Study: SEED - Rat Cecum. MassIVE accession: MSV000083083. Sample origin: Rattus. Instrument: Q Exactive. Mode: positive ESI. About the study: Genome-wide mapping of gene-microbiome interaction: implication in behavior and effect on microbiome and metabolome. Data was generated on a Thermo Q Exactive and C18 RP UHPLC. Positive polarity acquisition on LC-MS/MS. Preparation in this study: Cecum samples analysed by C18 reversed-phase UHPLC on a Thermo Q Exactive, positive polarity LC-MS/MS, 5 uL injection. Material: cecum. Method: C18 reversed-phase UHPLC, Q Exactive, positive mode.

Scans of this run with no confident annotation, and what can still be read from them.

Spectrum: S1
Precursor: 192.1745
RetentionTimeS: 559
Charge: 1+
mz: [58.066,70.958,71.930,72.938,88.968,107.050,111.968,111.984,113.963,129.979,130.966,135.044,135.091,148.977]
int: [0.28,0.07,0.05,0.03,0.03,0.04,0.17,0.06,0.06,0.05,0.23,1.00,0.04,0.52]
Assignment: Ion formula C13H22N+; adduct and structure open. A better scan would help confirm this. Much of the strong signal is not assigned to this ion.

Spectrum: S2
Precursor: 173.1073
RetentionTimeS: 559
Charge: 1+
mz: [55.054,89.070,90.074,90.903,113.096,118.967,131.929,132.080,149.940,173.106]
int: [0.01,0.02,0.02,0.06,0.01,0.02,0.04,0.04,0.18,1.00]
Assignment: Likely inorganic or metal-containing ion.

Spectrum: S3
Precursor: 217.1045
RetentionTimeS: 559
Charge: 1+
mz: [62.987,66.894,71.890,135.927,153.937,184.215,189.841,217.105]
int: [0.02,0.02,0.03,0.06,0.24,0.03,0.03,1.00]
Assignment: Likely inorganic or metal-containing ion. A better scan would help confirm this.

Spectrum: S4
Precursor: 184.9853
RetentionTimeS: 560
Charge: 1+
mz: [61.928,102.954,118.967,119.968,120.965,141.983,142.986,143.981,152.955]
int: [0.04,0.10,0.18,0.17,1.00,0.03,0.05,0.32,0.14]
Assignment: Likely inorganic or metal-containing ion.

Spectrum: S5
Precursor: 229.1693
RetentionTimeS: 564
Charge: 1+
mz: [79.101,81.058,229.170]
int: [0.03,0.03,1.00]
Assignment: C15H21N2+; most likely C15H20N2 as [M+H]+. No structure assigned. A better scan would help confirm this.
Possible structures for C15H20N2 [M+H]+ (probability): 0.13 1-(6-phenylhexyl)imidazole, c1ccc(CCCCCCn2ccnc2)cc1; 0.87 not listed

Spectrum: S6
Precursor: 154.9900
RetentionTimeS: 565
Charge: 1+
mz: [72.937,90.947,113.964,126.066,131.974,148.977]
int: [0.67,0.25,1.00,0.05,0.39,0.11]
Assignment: Likely inorganic or metal-containing ion.

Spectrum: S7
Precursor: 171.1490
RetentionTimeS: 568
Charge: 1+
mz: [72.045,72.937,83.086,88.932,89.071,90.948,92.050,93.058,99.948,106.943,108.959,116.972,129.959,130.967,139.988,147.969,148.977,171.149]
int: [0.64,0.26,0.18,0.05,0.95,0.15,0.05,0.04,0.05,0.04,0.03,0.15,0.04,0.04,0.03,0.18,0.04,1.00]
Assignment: Tentatively 3-Cyclohexyl-1,1-dimethylurea, CN(C)C(=O)NC1CCCCC1 (C9H18N2O, [M+H]+).
Possible structures for C9H18N2O [M+H]+ (probability): 0.59 3-Cyclohexyl-1,1-dimethylurea, CN(C)C(=O)NC1CCCCC1; 0.41 not listed
Peak formulas, by exact mass: m/z 72.045 C3H6NO+ loss of C6H13N; m/z 83.086 C6H11+ loss of C3H8N2O; m/z 89.071 C3H9N2O+ loss of C6H10; m/z 92.050 C6H6N+ loss of C3H13NO; m/z 171.149 C9H19N2O+ precursor

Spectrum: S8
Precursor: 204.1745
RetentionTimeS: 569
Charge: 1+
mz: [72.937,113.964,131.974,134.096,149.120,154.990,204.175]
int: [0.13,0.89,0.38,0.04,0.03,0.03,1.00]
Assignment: Ion formula probably C14H22N+. A better scan would help confirm this. Much of the strong signal is not assigned to this ion.

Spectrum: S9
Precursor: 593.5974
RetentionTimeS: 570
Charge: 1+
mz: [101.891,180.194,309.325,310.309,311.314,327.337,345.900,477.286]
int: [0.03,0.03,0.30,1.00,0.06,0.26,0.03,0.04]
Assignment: Likely CCCCCCCCCCCCCCCCCC(=O)NCCNC(=O)CCCCCCCCCCCCCCCCC or a close isomer (C38H76N2O2, [M+H]+). Class: Fatty Acyls.
Possible structures for C38H76N2O2 [M+H]+ (probability): 0.75 CCCCCCCCCCCCCCCCCC(=O)NCCNC(=O)CCCCCCCCCCCCCCCCC; 0.25 not listed
Peak formulas, by exact mass: m/z 309.325 C20H41N2+; m/z 310.309 C20H40NO+; m/z 327.337 C20H43N2O+

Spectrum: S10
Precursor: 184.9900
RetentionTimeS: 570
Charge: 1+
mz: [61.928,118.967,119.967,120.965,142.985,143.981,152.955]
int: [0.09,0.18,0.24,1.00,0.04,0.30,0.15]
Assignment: Likely inorganic or metal-containing ion.

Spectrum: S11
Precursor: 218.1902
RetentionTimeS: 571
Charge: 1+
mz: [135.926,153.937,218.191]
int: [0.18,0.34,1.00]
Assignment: Ion formula probably C15H24N+.

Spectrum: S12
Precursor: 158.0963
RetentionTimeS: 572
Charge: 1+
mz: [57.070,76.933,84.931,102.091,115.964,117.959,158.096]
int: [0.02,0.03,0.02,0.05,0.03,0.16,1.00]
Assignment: Likely inorganic or metal-containing ion. A better scan would help confirm this.

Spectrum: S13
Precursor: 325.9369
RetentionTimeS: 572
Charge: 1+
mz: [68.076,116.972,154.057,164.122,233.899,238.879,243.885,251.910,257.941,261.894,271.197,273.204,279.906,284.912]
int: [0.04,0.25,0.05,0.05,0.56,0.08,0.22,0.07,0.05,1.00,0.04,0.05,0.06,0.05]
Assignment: Likely inorganic or metal-containing ion.

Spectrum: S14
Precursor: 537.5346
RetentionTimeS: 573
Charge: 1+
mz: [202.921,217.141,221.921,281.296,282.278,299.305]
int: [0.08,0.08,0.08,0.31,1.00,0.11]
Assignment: Likely N-[2-(hexadecanoylamino)ethyl]hexadecanamide, CCCCCCCCCCCCCCCC(=O)NCCNC(=O)CCCCCCCCCCCCCCC or a close isomer (C34H68N2O2, [M+H]+). Class: Fatty Acyls.
Possible structures for C34H68N2O2 [M+H]+ (probability): 0.72 N-[2-(hexadecanoylamino)ethyl]hexadecanamide, CCCCCCCCCCCCCCCC(=O)NCCNC(=O)CCCCCCCCCCCCCCC; 0.04 2-hexyl-N-[2-(2-hexyldecanoylamino)ethyl]decanamide, CCCCCCCCC(CCCCCC)C(=O)NCCNC(=O)C(CCCCCC)CCCCCCCC; 0.24 not listed
Peak formulas, by exact mass: m/z 281.296 C18H37N2+; m/z 282.278 C18H36NO+; m/z 299.305 C18H39N2O+

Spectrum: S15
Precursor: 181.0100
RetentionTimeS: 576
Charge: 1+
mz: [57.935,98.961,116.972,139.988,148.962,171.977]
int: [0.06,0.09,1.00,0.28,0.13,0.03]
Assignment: Likely inorganic or metal-containing ion.

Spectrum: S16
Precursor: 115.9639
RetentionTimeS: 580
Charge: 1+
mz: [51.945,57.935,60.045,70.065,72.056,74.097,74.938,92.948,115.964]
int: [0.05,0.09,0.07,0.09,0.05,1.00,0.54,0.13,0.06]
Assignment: Likely inorganic or metal-containing ion.
